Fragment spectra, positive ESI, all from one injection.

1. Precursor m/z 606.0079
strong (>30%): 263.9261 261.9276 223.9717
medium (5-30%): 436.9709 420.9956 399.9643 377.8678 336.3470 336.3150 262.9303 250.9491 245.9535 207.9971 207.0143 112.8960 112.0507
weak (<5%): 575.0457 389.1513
Reads as inorganic or metal-containing ion. Estimated probability 0.65. Observed at 1.9 min.

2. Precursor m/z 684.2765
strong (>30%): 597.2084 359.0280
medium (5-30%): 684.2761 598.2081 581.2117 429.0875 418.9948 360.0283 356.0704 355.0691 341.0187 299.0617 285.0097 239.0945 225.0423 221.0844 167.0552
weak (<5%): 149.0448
Reads as siloxane background ion. Estimated probability 0.95. Observed at 3.8 min.

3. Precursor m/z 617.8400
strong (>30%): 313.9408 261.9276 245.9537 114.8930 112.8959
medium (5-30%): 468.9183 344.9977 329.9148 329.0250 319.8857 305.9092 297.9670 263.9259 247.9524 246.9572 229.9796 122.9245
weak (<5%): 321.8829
Reads as inorganic or metal-containing ion. Estimated probability 0.65. Observed at 1.9 min.

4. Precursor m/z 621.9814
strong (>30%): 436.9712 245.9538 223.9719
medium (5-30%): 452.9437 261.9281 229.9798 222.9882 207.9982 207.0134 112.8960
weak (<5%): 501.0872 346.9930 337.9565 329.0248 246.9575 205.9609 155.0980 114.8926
Reads as inorganic or metal-containing ion. Estimated probability 0.65. Observed at 1.9 min.

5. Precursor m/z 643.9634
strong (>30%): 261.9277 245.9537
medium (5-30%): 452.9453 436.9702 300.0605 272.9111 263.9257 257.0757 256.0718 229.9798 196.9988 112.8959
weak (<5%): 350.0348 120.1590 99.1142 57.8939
Reads as inorganic or metal-containing ion. Estimated probability 0.65. Observed at 1.9 min.

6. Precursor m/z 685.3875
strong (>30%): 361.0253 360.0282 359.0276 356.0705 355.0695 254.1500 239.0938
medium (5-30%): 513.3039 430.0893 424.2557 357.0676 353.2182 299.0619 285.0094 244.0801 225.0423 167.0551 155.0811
Reads as siloxane background ion. This scan alone may not settle the call. Estimated probability 0.93. Observed at 4.2 min.

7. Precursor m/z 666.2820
strong (>30%): 320.1447 [C12H22N3O7+] 191.1023 [C7H15N2O4+] 128.0706 [C6H10NO2+]
medium (5-30%): 463.2024 302.1347 [C12H20N3O6+] 301.1389 [C13H21N2O6+] 257.1127 [C11H17N2O5+] 186.0757 [C8H12NO4+] 174.0760 [C7H12NO4+] 173.0918 [C7H13N2O3+] 168.0655 [C8H10NO3+] 144.0654 [C6H10NO3+] 138.0547 [C7H8NO2+] 126.0549 [C6H8NO2+]
weak (<5%): 344.1818 [C15H26N3O6+] 313.1387 239.1024 [C11H15N2O4+] 84.0449 [C4H6NO+]
Tentatively CC(=O)NC1C(O)OC(CO)C(O)C1OC(C)C(=O)NC(C)C(=O)NC(CCC(=O)NC(CCCC(N)C(=O)O)C(=O)O)C(=O)O or a related isomer (C26H43N5O15, [M+H]+). Estimated probability 0.53. Observed at 2.3 min.
Structure candidates for C26H43N5O15 [M+H]+, most likely first: 53% CC(=O)NC1C(O)OC(CO)C(O)C1OC(C)C(=O)NC(C)C(=O)NC(CCC(=O)NC(CCCC(N)C(=O)O)C(=O)O)C(=O)O; 10% CC(=O)NC(C=O)C(OC(C)C(=O)NC(C)C(=O)NC(CCC(=O)NC(CCCC(N)C(=O)O)C(=O)O)C(=O)O)C(O)C(O)CO; 5% CC(=O)NC1C(O)OC(CO)C(OC(C)C(=O)NC(C)C(=O)NC(CCC(=O)NC(CCCC(N)C(=O)O)C(=O)O)C(=O)O)C1O; 3% CC(=O)NC1C(O)OC(CO)C(O)C1OC(C)C(=O)NC(C)C(=O)NC(CCC(=O)O)C(=O)NC(CCCC(N)C(=O)O)C(=O)O; 29% not listed

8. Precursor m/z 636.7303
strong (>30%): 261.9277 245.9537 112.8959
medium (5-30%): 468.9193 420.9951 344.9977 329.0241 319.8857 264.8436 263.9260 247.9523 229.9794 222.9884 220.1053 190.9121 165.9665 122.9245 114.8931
Reads as inorganic or metal-containing ion. Estimated probability 0.65. Observed at 1.9 min.

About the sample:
Organism: Spirulina
Instrument: Orbitrap Fusion
Run details: material: cyanobacterial culture
Study: Microcystis cobalamin chemotyping
MassIVE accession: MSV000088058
